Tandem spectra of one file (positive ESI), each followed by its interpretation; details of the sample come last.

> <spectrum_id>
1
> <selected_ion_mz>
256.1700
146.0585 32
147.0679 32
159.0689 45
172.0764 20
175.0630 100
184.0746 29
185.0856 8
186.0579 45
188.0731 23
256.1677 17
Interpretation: The ion is C17H22NO+. A better scan would help confirm this. RT = 4.2 min

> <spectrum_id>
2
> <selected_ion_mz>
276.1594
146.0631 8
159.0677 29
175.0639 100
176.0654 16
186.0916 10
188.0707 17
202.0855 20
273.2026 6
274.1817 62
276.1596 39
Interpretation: C16H22NO3+; most likely C16H21NO3 as [M+H]+. No structure assigned. Likely class: Quinolines and derivatives. RT = 4.2 min.
Structure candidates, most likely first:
  2-heptyl-1,3-dihydroxyquinolin-4-one, CCCCCCCc1c(O)c(=O)c2ccccc2n1O as [M+H]+ 14%
  1-hydroxy-2-(7-hydroxyheptyl)quinolin-1-ium-4-ol, OCCCCCCCc1cc(O)c2ccccc2[n+]1O as [M+H]+ 11%
  3-hydroxy-2-(7-hydroxyheptyl)-1H-quinolin-4-one, OCCCCCCCc1nc2ccccc2c(O)c1O as [M+H]+ (in silico) 11%
  other 64%
Peak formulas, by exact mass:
  276.1596 C16H22NO3+ (precursor)
  202.0855 C12H12NO2+ (loss of C4H10O)
  188.0707 C11H10NO2+ (loss of C5H12O)
  186.0916 C12H12NO+ (loss of C4H10O2)

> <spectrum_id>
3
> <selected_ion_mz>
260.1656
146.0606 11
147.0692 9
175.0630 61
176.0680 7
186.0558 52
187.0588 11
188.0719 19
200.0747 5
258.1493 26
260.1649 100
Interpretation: C16H22NO2+; most likely C16H21NO2 as [M+H]+. No structure assigned. RT = 4.3 min.
Structure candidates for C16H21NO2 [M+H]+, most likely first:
  2-heptyl-3-hydroxy-4(1H)-Quinolone, CCCCCCCc1nc2ccccc2c(O)c1O 38%
  other 62%
Peak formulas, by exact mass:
  260.1649 C16H22NO2+ (precursor)
  188.0719 C11H10NO2+ (loss of C5H12)
  146.0606 C9H8NO+ (loss of C7H14O)

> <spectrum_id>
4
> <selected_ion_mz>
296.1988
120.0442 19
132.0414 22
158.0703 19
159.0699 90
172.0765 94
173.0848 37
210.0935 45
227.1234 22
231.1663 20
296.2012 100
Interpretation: Best ion formula, uncertain: C20H26NO+. A better scan would help confirm this. RT = 4.4 min

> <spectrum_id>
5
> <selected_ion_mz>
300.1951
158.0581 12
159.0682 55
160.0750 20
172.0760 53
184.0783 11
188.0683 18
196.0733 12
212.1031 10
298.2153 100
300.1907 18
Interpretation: C19H26NO2+; most likely C19H25NO2 as [M+H]+. No structure assigned. RT = 4.4 min

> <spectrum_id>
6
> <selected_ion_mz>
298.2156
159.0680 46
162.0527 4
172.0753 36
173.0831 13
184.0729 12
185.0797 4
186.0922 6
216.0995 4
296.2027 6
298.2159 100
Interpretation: [M+H]+ of C20H27NO; a weak lead is CCCCCCCCC=CCc1cc(=O)c2ccccc2[nH]1 or something close to it. Likely class: Quinolines and derivatives. RT = 4.5 min.
Structure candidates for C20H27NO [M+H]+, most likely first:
  CCCCCCCCC=CCc1cc(=O)c2ccccc2[nH]1 51%
  2-[(E)-dec-1-enyl]-1-methylquinolin-4-one, CCCCCCCCC=Cc1cc(=O)c2ccccc2n1C 6%
  2-octyl-1-prop-1-enylquinolin-4-one, CC=Cn1c(CCCCCCCC)cc(=O)c2ccccc21 4%
  other 39%
Peak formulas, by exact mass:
  298.2159 C20H28NO+ (precursor)
  186.0922 C12H12NO+ (loss of C8H16)
  172.0753 C11H10NO+ (loss of C9H18)

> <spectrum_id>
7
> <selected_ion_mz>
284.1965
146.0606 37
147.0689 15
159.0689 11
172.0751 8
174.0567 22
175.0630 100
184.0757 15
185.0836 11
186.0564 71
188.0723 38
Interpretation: Reads as calcium adduct ion (CaC13H30N3O+). RT = 4.6 min

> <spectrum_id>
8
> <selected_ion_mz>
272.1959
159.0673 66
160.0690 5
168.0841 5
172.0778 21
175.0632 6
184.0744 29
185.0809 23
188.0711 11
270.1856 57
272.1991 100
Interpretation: Reads as magnesium adduct ion (MgC13H27N3Na+). A better scan would help confirm this. RT = 4.7 min

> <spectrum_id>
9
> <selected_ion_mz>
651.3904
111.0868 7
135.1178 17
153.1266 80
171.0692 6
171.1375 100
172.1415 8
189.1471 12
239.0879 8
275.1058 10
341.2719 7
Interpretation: [M+H]+ of C32H58O13; a weak lead is Rha-Rha-C10-C10, CCCCCCCC(CC(=O)O)OC(=O)CC(CCCCCCC)OC1OC(C)C(O)C(O)C1OC1OC(C)C(O)C(O)C1O or something close to it. Likely class: Fatty Acyls. RT = 4.7 min.
Structure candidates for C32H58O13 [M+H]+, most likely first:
  Rha-Rha-C10-C10, CCCCCCCC(CC(=O)O)OC(=O)CC(CCCCCCC)OC1OC(C)C(O)C(O)C1OC1OC(C)C(O)C(O)C1O 58%
  CCCCCCCC(CC(=O)O)OC(=O)CC(CCCCCCC)OC1OC(C)C(O)C(OC2OC(C)C(O)C(O)C2O)C1O 12%
  other 30%
Peak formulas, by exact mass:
  341.2719 C20H37O4+
  275.1058 C19H15O2+
  239.0879 C19H11+
  189.1471 C10H21O3+
  171.1375 C10H19O2+
  153.1266 C10H17O+
  135.1178 C10H15+

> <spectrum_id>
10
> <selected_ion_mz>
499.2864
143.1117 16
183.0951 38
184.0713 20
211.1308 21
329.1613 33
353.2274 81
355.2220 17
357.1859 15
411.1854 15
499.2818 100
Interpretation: [M+Na]+ of C24H44O9; a weak lead is CCCCCCCC(CC(=O)O)OC(=O)CC(CCCCC)OC1OC(C)C(O)C(O)C1O or something close to it. A better scan would help confirm this. RT = 4.8 min.
Structure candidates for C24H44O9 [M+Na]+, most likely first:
  CCCCCCCC(CC(=O)O)OC(=O)CC(CCCCC)OC1OC(C)C(O)C(O)C1O 22%
  other 78%
Peak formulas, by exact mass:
  499.2818 C24H44NaO9+ (precursor)
  357.1859 C16H30NaO7+ (loss of C8H14O2)
  353.2274 C18H34NaO5+ (loss of C6H10O4)
  329.1613 C16H25O7+ (loss of C8H19NaO2)

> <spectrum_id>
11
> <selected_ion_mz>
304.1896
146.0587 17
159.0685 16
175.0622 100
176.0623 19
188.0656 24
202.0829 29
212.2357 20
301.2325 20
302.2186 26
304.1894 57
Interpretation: Best ion formula, uncertain: C18H26NO3+. RT = 4.8 min.
Peak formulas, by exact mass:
  304.1894 C18H26NO3+ (precursor)
  146.0587 C9H8NO+ (loss of C9H18O2)

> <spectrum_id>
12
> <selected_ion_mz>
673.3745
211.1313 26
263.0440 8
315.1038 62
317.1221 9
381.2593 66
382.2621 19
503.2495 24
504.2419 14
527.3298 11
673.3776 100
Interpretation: Best ion formula, uncertain: C32H58NaO13+. RT = 5.0 min.
Structure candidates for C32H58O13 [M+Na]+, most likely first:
  Rha-Rha-C10-C10, CCCCCCCC(CC(=O)O)OC(=O)CC(CCCCCCC)OC1OC(C)C(O)C(O)C1OC1OC(C)C(O)C(O)C1O 38%
  CCCCCCCC(CC(=O)O)OC(=O)CC(CCCCCCC)OC1OC(C)C(O)C(OC2OC(C)C(O)C(O)C2O)C1O 4%
  CCCCCC(C)C(CC(=O)O)OC(=O)CC(OC1OC(C)C(O)C(O)C1OC1OC(C)C(O)C(O)C1O)C(C)CCCCC 4%
  other 54%

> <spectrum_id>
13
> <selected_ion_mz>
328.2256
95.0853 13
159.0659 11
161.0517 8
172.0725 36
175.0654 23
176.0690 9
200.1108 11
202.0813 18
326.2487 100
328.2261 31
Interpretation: The ion is C21H30NO2+. A better scan would help confirm this. Much of the strong signal is not assigned to this ion. RT = 5.0 min

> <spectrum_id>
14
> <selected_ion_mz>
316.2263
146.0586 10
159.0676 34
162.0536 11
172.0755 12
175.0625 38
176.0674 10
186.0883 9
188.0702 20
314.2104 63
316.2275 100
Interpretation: C20H30NO2+; most likely C20H29NO2 as [M+H]+. No structure assigned. Likely class: Quinolines and derivatives. RT = 5.1 min.
Structure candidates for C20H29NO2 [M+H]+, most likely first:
  1-hydroxy-2-undecylquinolin-4-one, CCCCCCCCCCCc1cc(=O)c2ccccc2n1O 50%
  3-hydroxy-2-undecyl-1H-quinolin-4-one, CCCCCCCCCCCc1[nH]c2ccccc2c(=O)c1O 7%
  2-decyl-1-hydroxy-3-methylquinolin-4-one, CCCCCCCCCCc1c(C)c(=O)c2ccccc2n1O 4%
  other 39%
Peak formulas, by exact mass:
  316.2275 C20H30NO2+ (precursor)
  188.0702 C11H10NO2+ (loss of C9H20)
  172.0755 C11H10NO+ (loss of C9H20O)
  162.0536 C9H8NO2+ (loss of C11H22)
  146.0586 C9H8NO+ (loss of C11H22O)

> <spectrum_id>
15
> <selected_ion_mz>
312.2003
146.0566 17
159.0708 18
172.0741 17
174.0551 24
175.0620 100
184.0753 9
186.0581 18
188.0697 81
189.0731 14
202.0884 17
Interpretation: Best ion formula, uncertain: C20H26NO2+. A better scan would help confirm this. RT = 5.1 min.
Peak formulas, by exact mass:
  202.0884 C12H12NO2+ (loss of C8H14)
  188.0697 C11H10NO2+ (loss of C9H16)
  184.0753 C12H10NO+ (loss of C8H16O)
  174.0551 C10H8NO2+ (loss of C10H18)
  172.0741 C11H10NO+ (loss of C9H16O)

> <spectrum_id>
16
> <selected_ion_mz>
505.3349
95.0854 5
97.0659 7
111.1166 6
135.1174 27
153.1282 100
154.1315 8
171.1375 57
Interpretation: Likely Rha-C10-C10, CCCCCCCC(CC(=O)O)OC(=O)CC(CCCCCCC)OC1OC(C)C(O)C(O)C1O or a close isomer (C26H48O9, [M+H]+). Likely class: Fatty Acyls. RT = 5.3 min.
Structure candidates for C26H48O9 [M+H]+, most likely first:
  Rha-C10-C10, CCCCCCCC(CC(=O)O)OC(=O)CC(CCCCCCC)OC1OC(C)C(O)C(O)C1O 79%
  other 21%
Peak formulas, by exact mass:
  171.1375 C10H19O2+
  153.1282 C10H17O+
  135.1174 C10H15+
  111.1166 C8H15+
  97.0659 C6H9O+
  95.0854 C7H11+

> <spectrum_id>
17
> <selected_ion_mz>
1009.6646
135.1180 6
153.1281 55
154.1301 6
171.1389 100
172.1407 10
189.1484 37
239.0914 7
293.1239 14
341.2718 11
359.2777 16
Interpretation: Best ion formula, uncertain: C52H97O18+. RT = 5.3 min.
Structure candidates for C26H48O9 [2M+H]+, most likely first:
  Rha-C10-C10, CCCCCCCC(CC(=O)O)OC(=O)CC(CCCCCCC)OC1OC(C)C(O)C(O)C1O 30%
  other 70%
Peak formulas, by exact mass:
  359.2777 C20H39O5+
  341.2718 C20H37O4+
  293.1239 C12H21O8+
  239.0914 C12H15O5+
  189.1484 C10H21O3+
  171.1389 C10H19O2+
  153.1281 C10H17O+
  135.1180 C10H15+

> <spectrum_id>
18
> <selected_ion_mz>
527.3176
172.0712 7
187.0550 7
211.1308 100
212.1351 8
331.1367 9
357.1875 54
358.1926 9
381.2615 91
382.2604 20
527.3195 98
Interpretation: Likely Rha-C10-C10, CCCCCCCC(CC(=O)O)OC(=O)CC(CCCCCCC)OC1OC(C)C(O)C(O)C1O or a close isomer (C26H48O9, [M+Na]+). Likely class: Fatty Acyls. RT = 5.3 min.
Structure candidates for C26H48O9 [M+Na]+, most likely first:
  Rha-C10-C10, CCCCCCCC(CC(=O)O)OC(=O)CC(CCCCCCC)OC1OC(C)C(O)C(O)C1O 78%
  other 22%
Peak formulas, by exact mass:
  527.3195 C26H48NaO9+ (precursor)
  381.2615 C20H38NaO5+ (loss of C6H10O4)

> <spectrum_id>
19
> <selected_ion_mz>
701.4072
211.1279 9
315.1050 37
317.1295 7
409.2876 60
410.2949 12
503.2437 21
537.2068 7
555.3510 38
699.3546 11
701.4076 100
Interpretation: C34H62NaO13+; most likely C34H62O13 as [M+Na]+. No structure assigned. Likely class: Fatty Acyls. A better scan would help confirm this. RT = 5.4 min.
Structure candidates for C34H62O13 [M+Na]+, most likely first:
  CCCCCCCCCC(CC(=O)O)OC(=O)CC(CCCCCCC)OC1OC(C)C(O)C(O)C1OC1OC(C)C(O)C(O)C1O 28%
  other 72%
Peak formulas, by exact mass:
  701.4076 C34H62NaO13+ (precursor)
  555.3510 C28H52NaO9+ (loss of C6H10O4)
  409.2876 C22H42NaO5+
  211.1279 C10H20NaO3+

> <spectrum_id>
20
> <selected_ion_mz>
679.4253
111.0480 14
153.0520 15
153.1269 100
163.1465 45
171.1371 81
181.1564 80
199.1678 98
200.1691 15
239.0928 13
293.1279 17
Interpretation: [M+H]+ of C34H62O13; a weak lead is CCCCCCCCCC(CC(=O)OC(CCCCCCC)CC(=O)O)OC1OC(C)C(O)C(O)C1OC1OC(C)C(O)C(O)C1O or something close to it. Likely class: Fatty Acyls. RT = 5.5 min.
Structure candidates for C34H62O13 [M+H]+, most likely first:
  CCCCCCCCCC(CC(=O)OC(CCCCCCC)CC(=O)O)OC1OC(C)C(O)C(O)C1OC1OC(C)C(O)C(O)C1O 17%
  CCCCCCCCCC(CC(=O)O)OC(=O)CC(CCCCCCC)OC1OC(C)C(O)C(O)C1OC1OC(C)C(O)C(O)C1O 14%
  other 69%
Peak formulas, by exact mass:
  239.0928 C12H15O5+
  199.1678 C12H23O2+
  171.1371 C10H19O2+
  163.1465 C12H19+
  153.1269 C10H17O+

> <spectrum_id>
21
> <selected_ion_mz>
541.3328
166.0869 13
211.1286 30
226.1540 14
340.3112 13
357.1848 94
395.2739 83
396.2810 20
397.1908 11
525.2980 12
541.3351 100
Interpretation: Best ion formula, uncertain: C27H50NaO9+. A better scan would help confirm this. RT = 5.6 min.
Structure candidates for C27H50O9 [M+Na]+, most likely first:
  CCCCCCCCC(CC(=O)O)OC(=O)CC(CCCCCCC)OC1OC(C)C(O)C(O)C1O (in silico) 9%
  CCCCCCCC(CC(=O)OC)OC(=O)CC(CCCCCCC)OC1OC(C)C(O)C(O)C1O (in silico) 3%
  other 88%
Peak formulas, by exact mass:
  541.3351 C27H50NaO9+ (precursor)
  525.2980 C26H46NaO9+ (loss of CH4)
  395.2739 C21H40NaO5+ (loss of C6H10O4)
  357.1848 C16H30NaO7+ (loss of C11H20O2)
  211.1286 C10H20NaO3+

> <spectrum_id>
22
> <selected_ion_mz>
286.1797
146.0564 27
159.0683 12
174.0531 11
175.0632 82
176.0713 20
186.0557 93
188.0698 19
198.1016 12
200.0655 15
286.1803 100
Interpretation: Best ion formula, uncertain: C18H24NO2+. RT = 5.6 min.
Structure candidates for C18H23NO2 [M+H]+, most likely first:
  1-hydroxy-2-(non-1-en-1-yl)quinolin-4-one, CCCCCCCC=Cc1cc(=O)c2ccccc2n1O 15%
  1-hydroxy-2-[(E)-non-2-enyl]quinolin-4-one, CCCCCCC=CCc1cc(=O)c2ccccc2n1O 12%
  other 73%
Peak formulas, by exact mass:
  286.1803 C18H24NO2+ (precursor)
  188.0698 C11H10NO2+ (loss of C7H14)
  186.0557 C11H8NO2+ (loss of C7H16)
  176.0713 C10H10NO2+ (loss of C8H14)
  174.0531 C10H8NO2+ (loss of C8H16)

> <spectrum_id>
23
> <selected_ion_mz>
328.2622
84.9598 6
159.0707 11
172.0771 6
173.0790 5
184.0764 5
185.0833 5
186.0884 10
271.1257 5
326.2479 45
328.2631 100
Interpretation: Best ion formula, uncertain: C22H34NO+. RT = 5.6 min

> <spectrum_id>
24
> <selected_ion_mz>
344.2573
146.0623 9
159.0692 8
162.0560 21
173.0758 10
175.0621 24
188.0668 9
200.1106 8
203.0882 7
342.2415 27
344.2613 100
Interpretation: Best ion formula, uncertain: C22H34NO2+. RT = 5.6 min

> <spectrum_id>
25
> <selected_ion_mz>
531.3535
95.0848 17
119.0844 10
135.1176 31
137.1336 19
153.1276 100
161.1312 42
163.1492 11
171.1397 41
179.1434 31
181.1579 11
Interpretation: C28H51O9+; most likely C28H50O9 as [M+H]+. No structure assigned. Likely class: Fatty Acyls. RT = 5.6 min.
Structure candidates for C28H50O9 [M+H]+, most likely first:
  CCCCCCC=CCC(CC(=O)OC(CCCCCCC)CC(=O)O)OC1OC(C)C(O)C(O)C1O 30%
  CCCCCCC=CCC(CC(=O)O)OC(=O)CC(CCCCCCC)OC1OC(C)C(O)C(O)C1O (in silico) 5%
  other 65%
Peak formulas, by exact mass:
  181.1579 C12H21O+
  179.1434 C12H19O+
  171.1397 C10H19O2+
  163.1492 C12H19+
  161.1312 C12H17+
  153.1276 C10H17O+
  137.1336 C10H17+
  135.1176 C10H15+
  119.0844 C9H11+
  95.0848 C7H11+

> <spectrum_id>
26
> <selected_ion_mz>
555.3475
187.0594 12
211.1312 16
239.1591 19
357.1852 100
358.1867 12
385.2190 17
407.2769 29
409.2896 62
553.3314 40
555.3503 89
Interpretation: [M+Na]+ of C28H52O9; a weak lead is CCCCCCCCCC(CC(=O)O)OC(=O)CC(CCCCCCC)OC1OC(C)C(O)C(O)C1O or something close to it. Likely class: Fatty Acyls. RT = 5.7 min.
Structure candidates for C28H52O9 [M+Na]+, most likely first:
  CCCCCCCCCC(CC(=O)O)OC(=O)CC(CCCCCCC)OC1OC(C)C(O)C(O)C1O 44%
  CCCCCCCCCC(CC(=O)OC(CCCCCCC)CC(=O)O)OC1OC(C)C(O)C(O)C1O 11%
  other 45%
Peak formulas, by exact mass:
  555.3503 C28H52NaO9+ (precursor)
  409.2896 C22H42NaO5+ (loss of C6H10O4)
  407.2769 C22H40NaO5+ (loss of C6H12O4)
  357.1852 C16H30NaO7+ (loss of C12H22O2)
  239.1591 C12H24NaO3+

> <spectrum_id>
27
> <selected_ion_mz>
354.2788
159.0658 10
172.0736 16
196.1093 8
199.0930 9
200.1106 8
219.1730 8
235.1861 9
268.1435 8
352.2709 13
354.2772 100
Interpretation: The ion is C24H36NO+. A better scan would help confirm this. RT = 5.8 min

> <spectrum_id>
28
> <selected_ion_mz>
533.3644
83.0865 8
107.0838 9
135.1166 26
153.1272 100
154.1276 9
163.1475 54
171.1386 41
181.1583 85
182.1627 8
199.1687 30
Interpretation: [M+H]+ of C28H52O9; a weak lead is CCCCCCCCCC(CC(=O)OC(CCCCCCC)CC(=O)O)OC1OC(C)C(O)C(O)C1O or something close to it. Likely class: Fatty Acyls. RT = 5.8 min.
Structure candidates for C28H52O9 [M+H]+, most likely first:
  CCCCCCCCCC(CC(=O)OC(CCCCCCC)CC(=O)O)OC1OC(C)C(O)C(O)C1O 26%
  CCCCCCCCCC(CC(=O)O)OC(=O)CC(CCCCCCC)OC1OC(C)C(O)C(O)C1O 18%
  other 56%
Peak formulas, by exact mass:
  199.1687 C12H23O2+
  181.1583 C12H21O+
  171.1386 C10H19O2+
  163.1475 C12H19+
  153.1272 C10H17O+
  135.1166 C10H15+
  107.0838 C8H11+
  83.0865 C6H11+

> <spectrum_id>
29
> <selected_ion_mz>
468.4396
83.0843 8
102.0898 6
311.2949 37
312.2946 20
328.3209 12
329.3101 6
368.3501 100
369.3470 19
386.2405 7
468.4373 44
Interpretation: [M+H]+ of C29H57NO3; a weak lead is CCCCCCCCCCCCCCCCCC(=O)OCCN1C(C)(C)CC(O)CC1(C)C or something close to it. Likely class: Fatty Acyls. RT = 5.9 min.
Structure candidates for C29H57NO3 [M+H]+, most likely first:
  CCCCCCCCCCCCCCCCCC(=O)OCCN1C(C)(C)CC(O)CC1(C)C 60%
  other 40%
Peak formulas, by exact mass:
  468.4373 C29H58NO3+ (precursor)
  368.3501 C23H46NO2+ (loss of C6H12O)
  328.3209 C20H42NO2+ (loss of C9H16O)
  311.2949 C20H39O2+ (loss of C9H19NO)
  102.0898 C5H12NO+
  83.0843 C6H11+

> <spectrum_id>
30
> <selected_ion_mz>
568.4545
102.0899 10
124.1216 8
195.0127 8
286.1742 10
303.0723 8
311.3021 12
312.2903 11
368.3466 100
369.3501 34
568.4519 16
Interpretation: Best ion formula, uncertain: C33H62NO6+. A better scan would help confirm this. RT = 6.0 min

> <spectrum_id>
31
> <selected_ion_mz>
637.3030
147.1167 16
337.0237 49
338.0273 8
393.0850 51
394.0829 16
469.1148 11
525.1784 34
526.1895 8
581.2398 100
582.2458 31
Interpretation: Best ion formula, uncertain: C23H46N6NaO13+. A better scan would help confirm this. RT = 6.3 min.
Peak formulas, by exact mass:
  581.2398 C19H38N6NaO13+ (loss of C4H8)
  525.1784 C15H30N6NaO13+ (loss of C8H16)
  469.1148 C11H22N6NaO13+ (loss of C12H24)
  394.0829 C9H17N5NaO11+
  147.1167 C11H15+

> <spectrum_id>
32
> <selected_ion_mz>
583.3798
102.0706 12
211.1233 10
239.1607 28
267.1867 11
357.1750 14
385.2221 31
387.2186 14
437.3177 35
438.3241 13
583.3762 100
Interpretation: Best ion formula, uncertain: C30H56NaO9+. A better scan would help confirm this. RT = 6.4 min

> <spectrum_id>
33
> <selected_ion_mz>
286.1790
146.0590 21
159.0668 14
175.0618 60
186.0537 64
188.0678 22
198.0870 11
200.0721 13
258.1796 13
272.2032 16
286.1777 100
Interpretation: Best ion formula, uncertain: C18H24NO2+. RT = 6.5 min.
Structure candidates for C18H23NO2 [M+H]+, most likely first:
  1-hydroxy-2-(non-1-en-1-yl)quinolin-4-one, CCCCCCCC=Cc1cc(=O)c2ccccc2n1O 21%
  other 79%
Peak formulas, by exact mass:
  286.1777 C18H24NO2+ (precursor)
  200.0721 C12H10NO2+ (loss of C6H14)
  186.0537 C11H8NO2+ (loss of C7H16)
  146.0590 C9H8NO+ (loss of C9H16O)

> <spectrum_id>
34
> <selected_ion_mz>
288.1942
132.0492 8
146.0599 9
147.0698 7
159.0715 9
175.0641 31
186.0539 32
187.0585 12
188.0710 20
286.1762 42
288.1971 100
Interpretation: The ion is C18H26NO2+. RT = 7.0 min

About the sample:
Sample origin: Pseudomonas aeruginosa
Instrument: microTOF LC
Study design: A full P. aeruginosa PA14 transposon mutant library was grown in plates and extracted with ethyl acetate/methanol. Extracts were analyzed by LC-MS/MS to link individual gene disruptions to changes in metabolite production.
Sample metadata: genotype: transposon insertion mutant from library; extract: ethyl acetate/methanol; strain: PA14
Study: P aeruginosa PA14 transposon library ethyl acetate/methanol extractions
